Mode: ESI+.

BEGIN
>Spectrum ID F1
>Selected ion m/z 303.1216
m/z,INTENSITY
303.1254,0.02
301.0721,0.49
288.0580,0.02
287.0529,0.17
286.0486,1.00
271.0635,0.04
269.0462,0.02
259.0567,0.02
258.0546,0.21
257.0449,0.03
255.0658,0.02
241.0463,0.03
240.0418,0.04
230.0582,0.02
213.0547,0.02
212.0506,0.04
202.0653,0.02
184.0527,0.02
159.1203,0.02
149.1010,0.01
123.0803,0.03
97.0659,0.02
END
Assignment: The ion is C15H20NaO5+. This ion alone may not settle the call. Some main peaks are unassigned, so the spectrum may be mixed. Retention time: 219 s.

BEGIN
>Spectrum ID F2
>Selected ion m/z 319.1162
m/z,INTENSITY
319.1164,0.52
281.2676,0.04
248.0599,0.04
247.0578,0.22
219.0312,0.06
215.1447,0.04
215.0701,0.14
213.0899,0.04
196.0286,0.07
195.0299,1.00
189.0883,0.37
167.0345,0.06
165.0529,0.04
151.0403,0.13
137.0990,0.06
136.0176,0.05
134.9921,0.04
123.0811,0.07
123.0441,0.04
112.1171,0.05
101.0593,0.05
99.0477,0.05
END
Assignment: Ion formula probably C15H20NaO6+. Retention time: 201 s.
Fragment ions: 319.1164 = precursor; 215.0701 = C11H12NaO3+; 195.0299 = C9H7O5+; 167.0345 = C8H7O4+; 165.0529 = C7H10NaO3+; 151.0403 = C8H7O3+; 123.0811 = C8H11O+

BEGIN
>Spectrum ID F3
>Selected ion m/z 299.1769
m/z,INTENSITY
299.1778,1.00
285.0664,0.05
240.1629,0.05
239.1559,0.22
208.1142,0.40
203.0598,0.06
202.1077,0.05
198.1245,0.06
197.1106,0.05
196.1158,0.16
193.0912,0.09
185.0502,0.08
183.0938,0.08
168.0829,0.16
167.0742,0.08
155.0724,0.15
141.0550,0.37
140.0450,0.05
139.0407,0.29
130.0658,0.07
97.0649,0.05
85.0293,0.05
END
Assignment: The ion is C18H23N2O2+. Retention time: 165 s.

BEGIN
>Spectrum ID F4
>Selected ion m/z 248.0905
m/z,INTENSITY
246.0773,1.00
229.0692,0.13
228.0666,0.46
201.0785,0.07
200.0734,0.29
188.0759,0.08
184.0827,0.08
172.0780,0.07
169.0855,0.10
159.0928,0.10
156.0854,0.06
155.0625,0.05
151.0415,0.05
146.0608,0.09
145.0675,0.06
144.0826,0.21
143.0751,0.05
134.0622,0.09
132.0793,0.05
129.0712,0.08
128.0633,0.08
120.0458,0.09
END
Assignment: Ion formula probably C11H15NNaO4+. A better scan would help confirm this. Some main peaks are unassigned, so the spectrum may be mixed. Retention time: 174 s.

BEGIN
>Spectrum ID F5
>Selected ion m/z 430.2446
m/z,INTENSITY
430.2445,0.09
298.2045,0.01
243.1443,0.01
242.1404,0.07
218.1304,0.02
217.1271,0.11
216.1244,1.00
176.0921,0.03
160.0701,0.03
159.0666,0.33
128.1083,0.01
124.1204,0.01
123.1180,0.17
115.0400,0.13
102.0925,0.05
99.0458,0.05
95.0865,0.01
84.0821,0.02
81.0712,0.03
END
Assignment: Likely COC(=O)CCC(=O)OCCN1C(C)(C)CC(OC(=O)CCC(=O)OC)CC1(C)C (C21H35NO8, [M+H]+). Likely class: Carboxylic acids and derivatives. Retention time: 177 s.
Candidates for C21H35NO8 [M+H]+, with the chance of each: COC(=O)CCC(=O)OCCN1C(C)(C)CC(OC(=O)CCC(=O)OC)CC1(C)C (0.78); something else (0.22)
Fragment ions: 430.2445 = precursor; 242.1404 = C12H20NO4+; 216.1244 = C10H18NO4+; 159.0666 = C7H11O4+ (*CCOC(=O)CCC(=O)OC); 123.1180 = C9H15+; 115.0400 = C5H7O3+ (*C(=O)CCC(=O)OC); 102.0925 = C5H12NO+; 99.0458 = C5H7O2+

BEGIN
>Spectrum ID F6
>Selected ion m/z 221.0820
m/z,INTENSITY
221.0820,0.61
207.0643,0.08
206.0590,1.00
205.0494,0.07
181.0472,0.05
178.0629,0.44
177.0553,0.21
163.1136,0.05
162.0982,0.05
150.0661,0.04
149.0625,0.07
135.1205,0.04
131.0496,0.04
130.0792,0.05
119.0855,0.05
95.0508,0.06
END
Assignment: Likely Eugenitin, COc1cc2oc(C)cc(=O)c2c(O)c1C or a close isomer (C12H12O4, [M+H]+). Likely class: Benzopyrans. Retention time: 264 s.
Candidates for C12H12O4 [M+H]+, with the chance of each: Eugenitin, COc1cc2oc(C)cc(=O)c2c(O)c1C (0.30); 2,6-dimethyl-5-methoxyl-7-hydroxylchromone, COc1c(C)c(O)cc2oc(C)cc(=O)c12 (0.06); Isoeugenitin, COc1cc(O)c2c(=O)cc(C)oc2c1C (0.04); something else (0.60)
Fragment ions: 221.0820 = precursor; 206.0590 = C11H10O4+•; 178.0629 = C10H10O3+•; 177.0553 = C10H9O3+; 119.0855 = C9H11+; 95.0508 = C6H7O+

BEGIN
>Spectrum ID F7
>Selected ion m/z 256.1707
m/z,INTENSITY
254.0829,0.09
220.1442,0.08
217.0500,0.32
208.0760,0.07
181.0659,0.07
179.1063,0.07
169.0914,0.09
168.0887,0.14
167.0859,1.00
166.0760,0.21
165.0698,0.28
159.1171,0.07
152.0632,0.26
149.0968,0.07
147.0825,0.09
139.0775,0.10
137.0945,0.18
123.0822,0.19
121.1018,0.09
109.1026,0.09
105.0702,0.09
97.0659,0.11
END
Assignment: Ion formula probably C17H22NO+. Retention time: 204 s.
Fragment ions: 167.0859 = C13H11+; 159.1171 = C12H15+; 152.0632 = C12H8+•; 149.0968 = C10H13O+; 147.0825 = C10H11O+; 123.0822 = C8H11O+; 121.1018 = C9H13+; 109.1026 = C8H13+; 105.0702 = C8H9+; 97.0659 = C6H9O+

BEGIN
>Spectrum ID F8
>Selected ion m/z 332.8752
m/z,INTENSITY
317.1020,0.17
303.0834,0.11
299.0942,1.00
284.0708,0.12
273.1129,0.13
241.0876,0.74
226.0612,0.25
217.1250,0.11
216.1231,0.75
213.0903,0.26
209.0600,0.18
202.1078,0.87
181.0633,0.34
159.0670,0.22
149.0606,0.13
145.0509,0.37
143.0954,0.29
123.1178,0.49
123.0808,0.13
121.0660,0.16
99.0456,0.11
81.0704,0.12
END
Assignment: Small ions: 123.1178 C9H15+, 121.0660 C8H9O+, 99.0456 C5H7O2+, 81.0704 C6H9+. Retention time: 176 s.

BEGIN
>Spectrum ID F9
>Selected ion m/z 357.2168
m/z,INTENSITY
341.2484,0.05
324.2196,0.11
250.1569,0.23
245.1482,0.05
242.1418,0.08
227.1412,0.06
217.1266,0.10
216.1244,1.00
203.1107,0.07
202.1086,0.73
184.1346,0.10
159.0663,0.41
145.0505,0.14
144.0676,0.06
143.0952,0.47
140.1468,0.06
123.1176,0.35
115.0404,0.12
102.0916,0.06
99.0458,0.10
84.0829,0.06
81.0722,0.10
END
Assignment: Probably not a sample metabolite as such: magnesium adduct ion, MgC17H34N2O2Cl+. Retention time: 177 s.

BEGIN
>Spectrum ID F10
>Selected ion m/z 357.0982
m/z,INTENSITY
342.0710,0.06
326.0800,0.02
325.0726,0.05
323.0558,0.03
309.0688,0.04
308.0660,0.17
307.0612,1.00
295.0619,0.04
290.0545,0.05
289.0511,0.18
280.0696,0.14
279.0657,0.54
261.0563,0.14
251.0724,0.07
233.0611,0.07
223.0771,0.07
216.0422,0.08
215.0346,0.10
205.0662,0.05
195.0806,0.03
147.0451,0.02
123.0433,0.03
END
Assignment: Ion formula probably C19H17O7+. Retention time: 174 s.
Fragment ions: 325.0726 = C18H13O6+; 307.0612 = C18H11O5+; 261.0563 = C17H9O3+; 251.0724 = C16H11O3+; 233.0611 = C16H9O2+; 223.0771 = C15H11O2+; 215.0346 = C12H7O4+; 205.0662 = C15H9O+

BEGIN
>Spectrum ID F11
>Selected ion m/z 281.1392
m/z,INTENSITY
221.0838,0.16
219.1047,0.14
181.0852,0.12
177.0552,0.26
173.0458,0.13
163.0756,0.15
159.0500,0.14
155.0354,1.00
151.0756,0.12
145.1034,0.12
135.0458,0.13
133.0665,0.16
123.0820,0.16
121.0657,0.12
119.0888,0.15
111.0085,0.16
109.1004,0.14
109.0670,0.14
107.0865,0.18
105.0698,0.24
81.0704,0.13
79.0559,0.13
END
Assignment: C15H21O5+; most likely C15H20O5 as [M+H]+. No structure assigned. Retention time: 206 s.
Fragment ions: 177.0552 = C10H9O3+; 173.0458 = C7H9O5+; 163.0756 = C10H11O2+; 155.0354 = C7H7O4+; 151.0756 = C9H11O2+; 135.0458 = C8H7O2+; 133.0665 = C9H9O+; 123.0820 = C8H11O+; 121.0657 = C8H9O+; 111.0085 = C5H3O3+; 107.0865 = C8H11+; 105.0698 = C8H9+; 81.0704 = C6H9+

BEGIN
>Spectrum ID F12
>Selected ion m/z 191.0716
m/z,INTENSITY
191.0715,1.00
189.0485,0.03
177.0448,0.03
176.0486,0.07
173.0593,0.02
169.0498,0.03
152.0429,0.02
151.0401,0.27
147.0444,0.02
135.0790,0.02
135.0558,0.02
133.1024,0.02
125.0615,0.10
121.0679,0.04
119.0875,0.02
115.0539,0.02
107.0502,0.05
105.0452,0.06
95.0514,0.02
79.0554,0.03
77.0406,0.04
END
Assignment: Ion formula probably C11H11O3+. A better scan would help confirm this. Retention time: 194 s.
Candidates for C11H10O3 [M+H]+, with the chance of each: 7-Hydroxy-3,5-dimethyl-1H-isochromen-1-one, Cc1cc2c(C)cc(O)cc2c(=O)o1 (0.10); 4-methoxy-6-methylindene-1,3-dione, COc1cc(C)cc2c1C(=O)CC2=O (0.03); something else (0.87)
Fragment ions: 191.0715 = precursor; 176.0486 = C10H8O3+•; 151.0401 = C8H7O3+; 147.0444 = C9H7O2+; 125.0615 = C7H9O2+; 107.0502 = C7H7O+; 79.0554 = C6H7+

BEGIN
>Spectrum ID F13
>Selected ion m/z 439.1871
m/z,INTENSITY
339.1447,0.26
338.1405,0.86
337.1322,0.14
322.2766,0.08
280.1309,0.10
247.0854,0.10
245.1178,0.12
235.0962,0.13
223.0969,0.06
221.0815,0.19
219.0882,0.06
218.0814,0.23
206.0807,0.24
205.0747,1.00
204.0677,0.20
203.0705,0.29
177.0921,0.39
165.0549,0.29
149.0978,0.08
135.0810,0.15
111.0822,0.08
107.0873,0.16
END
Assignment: Likely COc1cc(CC(=CNC(C)=O)N(CC(=O)Cc2ccccc2)C(C)=O)cc2c1OCO2 (C24H26N2O6, [M+H]+). Likely class: Benzodioxoles. Retention time: 252 s.
Candidates for C24H26N2O6 [M+H]+, with the chance of each: COc1cc(CC(=CNC(C)=O)N(CC(=O)Cc2ccccc2)C(C)=O)cc2c1OCO2 (0.75); something else (0.25)
Fragment ions: 338.1405 = C20H20NO4+; 337.1322 = C20H19NO4+•; 247.0854 = C13H13NO4+•; 245.1178 = C15H17O3+; 221.0815 = C12H13O4+; 219.0882 = C9H15O6+; 205.0747 = C11H11NO3+•; 204.0677 = C11H10NO3+; 177.0921 = C11H13O2+; 165.0549 = C9H9O3+ (*Cc1cc(OC)c2c(c1)OCO2); 149.0978 = C10H13O+; 135.0810 = C9H11O+ (*CC(=O)Cc1ccccc1); 111.0822 = C7H11O+

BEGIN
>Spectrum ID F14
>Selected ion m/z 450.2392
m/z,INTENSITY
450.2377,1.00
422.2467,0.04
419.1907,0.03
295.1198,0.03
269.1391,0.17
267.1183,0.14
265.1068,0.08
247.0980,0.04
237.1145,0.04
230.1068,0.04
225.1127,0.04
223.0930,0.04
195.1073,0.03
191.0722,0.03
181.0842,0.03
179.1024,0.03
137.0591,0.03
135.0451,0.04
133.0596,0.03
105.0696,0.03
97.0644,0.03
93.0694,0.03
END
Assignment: Precursor loses CO to 422.2467. Retention time: 195 s.

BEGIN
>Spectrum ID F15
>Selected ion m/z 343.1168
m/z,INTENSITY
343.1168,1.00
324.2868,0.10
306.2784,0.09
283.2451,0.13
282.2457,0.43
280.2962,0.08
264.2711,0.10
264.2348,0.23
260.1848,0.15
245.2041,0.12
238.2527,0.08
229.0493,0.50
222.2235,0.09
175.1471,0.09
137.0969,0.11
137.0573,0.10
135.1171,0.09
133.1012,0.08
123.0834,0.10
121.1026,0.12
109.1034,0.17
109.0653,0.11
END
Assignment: C17H20NaO6+; most likely C17H20O6 as [M+Na]+. No structure assigned. Retention time: 240 s.

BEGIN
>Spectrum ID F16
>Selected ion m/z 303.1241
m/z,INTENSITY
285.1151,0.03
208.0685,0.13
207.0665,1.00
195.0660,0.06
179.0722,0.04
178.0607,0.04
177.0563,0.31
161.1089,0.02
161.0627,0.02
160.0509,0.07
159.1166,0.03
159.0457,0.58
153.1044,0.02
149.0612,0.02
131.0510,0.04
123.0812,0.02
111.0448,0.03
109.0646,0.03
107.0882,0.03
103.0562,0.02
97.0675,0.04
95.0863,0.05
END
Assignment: Likely mycophenolic acid, COc1c(C)c2c(c(O)c1CC=C(C)CCC(=O)O)C(=O)OC2 (C17H20O6, [M+H-H2O]+). Likely class: Isocoumarans. Retention time: 240 s.
Candidates for C17H20O6 [M+H-H2O]+, with the chance of each: mycophenolic acid, COc1c(C)c2c(c(O)c1CC=C(C)CCC(=O)O)C(=O)OC2 (0.86); COc1c(C)c2c(c(O)c1CC=C(C)CCC(=O)O)CC(=O)O2 (0.03); something else (0.11)
Fragment ions: 207.0665 = C11H11O4+ (*Cc1c(O)c2c(c(C)c1OC)COC2=O); 195.0660 = C10H11O4+ (*c1c(O)c2c(c(C)c1OC)COC2=O); 179.0722 = C10H11O3+; 177.0563 = C10H9O3+; 159.0457 = C10H7O2+; 131.0510 = C9H7O+; 95.0863 = C7H11+

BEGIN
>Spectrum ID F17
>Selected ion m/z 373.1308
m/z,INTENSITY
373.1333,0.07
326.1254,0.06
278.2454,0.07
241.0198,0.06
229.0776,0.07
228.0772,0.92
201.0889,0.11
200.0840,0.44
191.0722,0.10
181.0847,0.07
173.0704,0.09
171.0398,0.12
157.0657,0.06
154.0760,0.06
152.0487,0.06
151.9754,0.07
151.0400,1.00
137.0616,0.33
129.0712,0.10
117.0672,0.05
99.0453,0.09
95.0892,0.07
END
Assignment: Tentatively Alantrypinone, CC12NC(=O)C(CC13C(=O)Nc1ccccc13)n1c2nc2ccccc2c1=O (C21H16N4O3, [M+H]+). Likely class: Pyridopyrimidines. Retention time: 191 s.
Candidates for C21H16N4O3 [M+H]+, with the chance of each: Alantrypinone, CC12NC(=O)C(CC13C(=O)Nc1ccccc13)n1c2nc2ccccc2c1=O (0.51); something else (0.49)
Fragment ions: 373.1333 = precursor; 200.0840 = C11H10N3O+; 191.0722 = C11H11O3+; 157.0657 = C11H9O+; 151.0400 = C8H7O3+; 137.0616 = C8H9O2+; 129.0712 = C10H9+; 99.0453 = C5H7O2+

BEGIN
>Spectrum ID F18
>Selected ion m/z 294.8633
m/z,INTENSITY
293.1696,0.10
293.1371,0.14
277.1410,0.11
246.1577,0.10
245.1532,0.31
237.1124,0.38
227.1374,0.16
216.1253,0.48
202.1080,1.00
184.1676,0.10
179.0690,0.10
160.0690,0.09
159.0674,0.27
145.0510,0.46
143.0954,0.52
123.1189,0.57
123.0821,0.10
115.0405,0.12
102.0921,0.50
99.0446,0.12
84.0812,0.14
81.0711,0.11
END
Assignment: Small ions: 84.0812 C5H10N+, 81.0711 C6H9+. Retention time: 161 s.

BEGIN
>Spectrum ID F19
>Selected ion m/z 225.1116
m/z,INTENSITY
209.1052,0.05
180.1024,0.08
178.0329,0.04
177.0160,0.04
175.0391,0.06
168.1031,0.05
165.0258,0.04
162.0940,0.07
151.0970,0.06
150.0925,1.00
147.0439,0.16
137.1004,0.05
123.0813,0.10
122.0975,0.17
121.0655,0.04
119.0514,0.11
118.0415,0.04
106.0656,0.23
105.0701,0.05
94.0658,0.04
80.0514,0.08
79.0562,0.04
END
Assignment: Small ions: 150.0925 C9H12NO+, 122.0975 C8H12N+, 106.0656 C7H8N+. Retention time: 172 s.

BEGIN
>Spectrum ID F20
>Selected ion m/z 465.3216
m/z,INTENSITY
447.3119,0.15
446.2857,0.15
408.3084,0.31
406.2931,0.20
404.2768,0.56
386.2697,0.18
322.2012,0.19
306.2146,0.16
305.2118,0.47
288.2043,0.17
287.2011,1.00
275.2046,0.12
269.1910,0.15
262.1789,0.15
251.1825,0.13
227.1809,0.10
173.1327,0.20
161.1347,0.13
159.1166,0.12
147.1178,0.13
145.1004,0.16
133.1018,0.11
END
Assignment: Ion formula probably C27H45O6+. A better scan would help confirm this. Retention time: 251 s.

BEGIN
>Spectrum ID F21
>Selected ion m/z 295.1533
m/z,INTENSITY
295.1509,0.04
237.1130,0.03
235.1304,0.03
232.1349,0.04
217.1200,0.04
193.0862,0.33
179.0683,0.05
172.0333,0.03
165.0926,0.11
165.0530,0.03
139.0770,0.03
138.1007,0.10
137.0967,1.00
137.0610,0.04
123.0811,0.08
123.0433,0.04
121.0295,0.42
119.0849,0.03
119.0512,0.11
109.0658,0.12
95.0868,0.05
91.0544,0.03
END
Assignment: C14H24NaO5+; most likely C14H24O5 as [M+Na]+. No structure assigned. This ion alone may not settle the call. Retention time: 200 s.
Fragment ions: 295.1509 = precursor; 179.0683 = C8H12NaO3+; 165.0926 = C10H13O2+; 137.0967 = C9H13O+; 137.0610 = C8H9O2+; 123.0811 = C8H11O+; 121.0295 = C7H5O2+; 109.0658 = C7H9O+; 95.0868 = C7H11+

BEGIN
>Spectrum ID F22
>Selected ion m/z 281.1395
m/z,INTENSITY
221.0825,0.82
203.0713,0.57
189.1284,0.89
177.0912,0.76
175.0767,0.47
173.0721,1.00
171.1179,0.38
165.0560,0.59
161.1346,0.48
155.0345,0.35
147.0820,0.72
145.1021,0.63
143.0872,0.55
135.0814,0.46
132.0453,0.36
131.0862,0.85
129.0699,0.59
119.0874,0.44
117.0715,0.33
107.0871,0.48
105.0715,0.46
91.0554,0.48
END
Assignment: C15H21O5+; most likely C15H20O5 as [M+H]+. No structure assigned. Retention time: 181 s.
Fragment ions: 221.0825 = C12H13O4+; 203.0713 = C12H11O3+; 189.1284 = C13H17O+; 175.0767 = C11H11O2+; 171.1179 = C13H15+; 165.0560 = C9H9O3+; 161.1346 = C12H17+; 155.0345 = C7H7O4+; 147.0820 = C10H11O+; 145.1021 = C11H13+; 143.0872 = C11H11+; 135.0814 = C9H11O+; 131.0862 = C10H11+; 129.0699 = C10H9+; 119.0874 = C9H11+; 117.0715 = C9H9+; 107.0871 = C8H11+; 105.0715 = C8H9+; 91.0554 = C7H7+

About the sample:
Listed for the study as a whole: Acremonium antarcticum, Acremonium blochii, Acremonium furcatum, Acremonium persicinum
Mass spectrometer: impact HD
Preparation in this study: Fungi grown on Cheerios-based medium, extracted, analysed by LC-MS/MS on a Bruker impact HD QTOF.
Method: LC-MS/MS, Bruker impact HD
Medium: Cheerios-based medium
Title: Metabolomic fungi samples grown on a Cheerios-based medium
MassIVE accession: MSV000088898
